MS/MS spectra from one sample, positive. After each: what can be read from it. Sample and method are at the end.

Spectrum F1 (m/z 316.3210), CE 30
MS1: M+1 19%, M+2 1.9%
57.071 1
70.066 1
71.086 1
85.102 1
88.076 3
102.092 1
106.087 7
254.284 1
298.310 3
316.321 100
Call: Main product ions: 298.310 C19H40NO+, 254.284 C17H36N+, 106.087 C4H12NO2+, 88.076 C4H10NO+, 71.086 C5H11+, 57.071 C4H9+. [M+H]+ of C19H41NO2; a weak lead is 2-[2-hydroxyethyl(pentadecyl)amino]ethanol, CCCCCCCCCCCCCCCN(CCO)CCO or something close to it. RT = 114 s.
Structure candidates, most likely first: 2-[2-hydroxyethyl(pentadecyl)amino]ethanol, CCCCCCCCCCCCCCCN(CCO)CCO as [M+H]+, p=54% | FA 19:0, CCCCCCCCCCCCCCCCCCC(=O)O as [M+NH4]+, p=4% | other, p=42%

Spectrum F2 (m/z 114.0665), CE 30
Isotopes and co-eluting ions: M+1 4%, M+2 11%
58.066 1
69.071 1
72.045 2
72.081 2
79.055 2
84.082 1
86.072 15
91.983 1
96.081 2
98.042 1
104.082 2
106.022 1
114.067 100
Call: [M+H]+ of C4H7N3O; a weak lead is Creatinine, CN1CC(=O)NC1=N or something close to it. Class: Carboxylic acids and derivatives. RT = 126 s.
Structure candidates, most likely first: Creatinine, CN1CC(=O)NC1=N as [M+H]+, p=26% | Creatine, CN(CC(=O)O)C(=N)N as [M+H-H2O]+, p=7% | other, p=67%

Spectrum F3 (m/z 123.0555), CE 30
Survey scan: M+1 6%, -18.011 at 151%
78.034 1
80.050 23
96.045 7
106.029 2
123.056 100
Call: [M+H]+ of C6H6N2O; probably Nicotinamide, NC(=O)c1cccnc1 or a near isomer. Class: Pyridines and derivatives. RT = 119 s.
Structure candidates for C6H6N2O [M+H]+, most likely first: Nicotinamide, NC(=O)c1cccnc1, p=45% | other, p=55%

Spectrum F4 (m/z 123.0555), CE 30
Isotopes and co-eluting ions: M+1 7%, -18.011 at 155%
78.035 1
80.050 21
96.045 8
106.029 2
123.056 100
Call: [M+H]+ of C6H6N2O; probably Nicotinamide, NC(=O)c1cccnc1 or a near isomer. Class: Pyridines and derivatives. RT = 116 s.
Structure candidates for C6H6N2O [M+H]+, most likely first: Nicotinamide, NC(=O)c1cccnc1, p=45% | other, p=55%

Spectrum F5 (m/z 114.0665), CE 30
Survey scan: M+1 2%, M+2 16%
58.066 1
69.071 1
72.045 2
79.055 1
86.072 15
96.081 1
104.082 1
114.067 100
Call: Fragments: 86.072 C3H8N3+, 72.045 C3H6NO+. [M+H]+ of C4H7N3O; a weak lead is Creatinine, CN1CC(=O)NC1=N or something close to it. Class: Carboxylic acids and derivatives. RT = 115 s.
Structure candidates, most likely first: Creatinine, CN1CC(=O)NC1=N as [M+H]+, p=27% | Creatine, CN(CC(=O)O)C(=N)N as [M+H-H2O]+, p=7% | other, p=66%

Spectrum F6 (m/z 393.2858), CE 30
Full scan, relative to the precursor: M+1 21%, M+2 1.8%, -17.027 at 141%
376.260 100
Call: Ion formula probably C21H37N4O3+. RT = 128 s.
Structure candidates for C21H33N3O3 [M+NH4]+, most likely first: CC(C)(C)C(=O)Nc1cc(NC(=O)C(C)(C)C)cc(NC(=O)C(C)(C)C)c1, p=45% | other, p=55%

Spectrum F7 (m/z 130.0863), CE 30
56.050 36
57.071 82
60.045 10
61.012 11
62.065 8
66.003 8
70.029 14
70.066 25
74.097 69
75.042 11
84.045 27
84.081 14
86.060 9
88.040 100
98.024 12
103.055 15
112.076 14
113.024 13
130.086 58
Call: C6H12NO2+; most likely C6H11NO2 as [M+H]+. No structure assigned. The spectrum may be mixed. RT = 119 s.
Structure candidates for C6H11NO2 [M+H]+, most likely first: 2-imino-4-methylpentanoic acid, CC(C)CC(=N)C(=O)O, p=14% | N-(2-methylpropyl)-2-oxoacetamide, CC(C)CNC(=O)C=O, p=13% | 2-iminohexanoic acid, CCCCC(=N)C(=O)O, p=8% | N-butyl-2-oxoacetamide, CCCCNC(=O)C=O, p=3% | other, p=62%

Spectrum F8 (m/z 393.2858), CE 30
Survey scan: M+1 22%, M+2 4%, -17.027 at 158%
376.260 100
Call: Ion formula probably C21H37N4O3+. RT = 113 s.
Structure candidates for C21H33N3O3 [M+NH4]+, most likely first: CC(C)(C)C(=O)Nc1cc(NC(=O)C(C)(C)C)cc(NC(=O)C(C)(C)C)c1, p=50% | other, p=50%

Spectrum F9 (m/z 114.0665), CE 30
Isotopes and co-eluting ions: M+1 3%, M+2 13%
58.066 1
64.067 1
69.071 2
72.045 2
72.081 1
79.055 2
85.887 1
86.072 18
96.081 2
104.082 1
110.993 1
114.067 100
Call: Fragments: 86.072 C3H8N3+, 72.045 C3H6NO+, 58.066 C3H8N+. [M+H]+ of C4H7N3O; a weak lead is Creatinine, CN1CC(=O)NC1=N or something close to it. Class: Carboxylic acids and derivatives. RT = 122 s.
Structure candidates, most likely first: Creatinine, CN1CC(=O)NC1=N as [M+H]+, p=26% | Creatine, CN(CC(=O)O)C(=N)N as [M+H-H2O]+, p=7% | other, p=67%

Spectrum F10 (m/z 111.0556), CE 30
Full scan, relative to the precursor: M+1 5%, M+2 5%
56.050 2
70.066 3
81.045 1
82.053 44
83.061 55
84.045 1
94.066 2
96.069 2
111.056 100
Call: [M+H]+ of C5H6N2O; best candidate, uncertain: Imidazole-4-acetaldehyde, O=CCc1c[nH]cn1. Class: Azoles. RT = 115 s.
Structure candidates for C5H6N2O [M+H]+, most likely first: Imidazole-4-acetaldehyde, O=CCc1c[nH]cn1, p=58% | other, p=42%

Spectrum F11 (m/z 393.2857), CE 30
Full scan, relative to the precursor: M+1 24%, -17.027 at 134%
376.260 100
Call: Ion formula probably C21H37N4O3+. RT = 125 s.
Structure candidates for C21H33N3O3 [M+NH4]+, most likely first: CC(C)(C)C(=O)Nc1cc(NC(=O)C(C)(C)C)cc(NC(=O)C(C)(C)C)c1, p=45% | other, p=55%

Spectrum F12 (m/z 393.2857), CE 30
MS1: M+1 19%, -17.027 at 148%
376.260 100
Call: Ion formula probably C21H37N4O3+. RT = 121 s.
Structure candidates for C21H33N3O3 [M+NH4]+, most likely first: CC(C)(C)C(=O)Nc1cc(NC(=O)C(C)(C)C)cc(NC(=O)C(C)(C)C)c1, p=45% | other, p=55%

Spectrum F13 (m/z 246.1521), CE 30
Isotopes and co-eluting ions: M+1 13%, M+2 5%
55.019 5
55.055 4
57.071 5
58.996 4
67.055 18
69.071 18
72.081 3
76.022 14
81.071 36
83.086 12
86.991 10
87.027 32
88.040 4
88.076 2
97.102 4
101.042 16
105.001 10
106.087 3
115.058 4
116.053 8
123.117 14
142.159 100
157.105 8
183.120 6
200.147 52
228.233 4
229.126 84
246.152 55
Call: Likely 2-octyl-1,3-thiazolidine-4-carboxylic acid, CCCCCCCCC1NC(C(=O)O)CS1 (C12H23NO2S, [M+H]+). Class: Carboxylic acids and derivatives. RT = 114 s.
Structure candidates for C12H23NO2S [M+H]+, most likely first: 2-octyl-1,3-thiazolidine-4-carboxylic acid, CCCCCCCCC1NC(C(=O)O)CS1, p=70% | other, p=30%

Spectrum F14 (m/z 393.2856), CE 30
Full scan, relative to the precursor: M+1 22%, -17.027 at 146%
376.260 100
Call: Ion formula probably C21H37N4O3+. RT = 117 s.
Structure candidates for C21H33N3O3 [M+NH4]+, most likely first: CC(C)(C)C(=O)Nc1cc(NC(=O)C(C)(C)C)cc(NC(=O)C(C)(C)C)c1, p=45% | other, p=55%

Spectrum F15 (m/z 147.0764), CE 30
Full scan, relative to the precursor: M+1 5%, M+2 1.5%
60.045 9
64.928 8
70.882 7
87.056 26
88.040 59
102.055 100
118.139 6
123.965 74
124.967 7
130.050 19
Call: [M+H]+ of C5H10N2O3; best candidate, uncertain: Asparagine methyl ester, COC(=O)C(N)CC(N)=O. Class: Carboxylic acids and derivatives. RT = 117 s.
Structure candidates for C5H10N2O3 [M+H]+, most likely first: Asparagine methyl ester, COC(=O)C(N)CC(N)=O, p=61% | other, p=39%

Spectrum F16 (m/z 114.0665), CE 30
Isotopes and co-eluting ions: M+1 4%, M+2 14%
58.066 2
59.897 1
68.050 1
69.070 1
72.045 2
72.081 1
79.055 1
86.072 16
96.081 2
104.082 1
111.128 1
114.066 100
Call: Assigned ions: 86.072 C3H8N3+, 72.045 C3H6NO+, 58.066 C3H8N+. [M+H]+ of C4H7N3O; a weak lead is Creatinine, CN1CC(=O)NC1=N or something close to it. Class: Carboxylic acids and derivatives. RT = 118 s.
Structure candidates, most likely first: Creatinine, CN1CC(=O)NC1=N as [M+H]+, p=26% | Creatine, CN(CC(=O)O)C(=N)N as [M+H-H2O]+, p=7% | other, p=67%

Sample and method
Organism or sample type: Mus musculus
Instrument: Thermo Q Exactive HF-X Orbitrap
Study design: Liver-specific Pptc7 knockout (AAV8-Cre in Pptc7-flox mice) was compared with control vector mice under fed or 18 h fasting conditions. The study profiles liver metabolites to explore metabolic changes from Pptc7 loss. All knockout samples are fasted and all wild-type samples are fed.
Sample: method: HILIC positive mode; genotype: wild type; treatment: fed (control); material: Liver; extract: acetonitrile/methanol/water 4/4/2
Data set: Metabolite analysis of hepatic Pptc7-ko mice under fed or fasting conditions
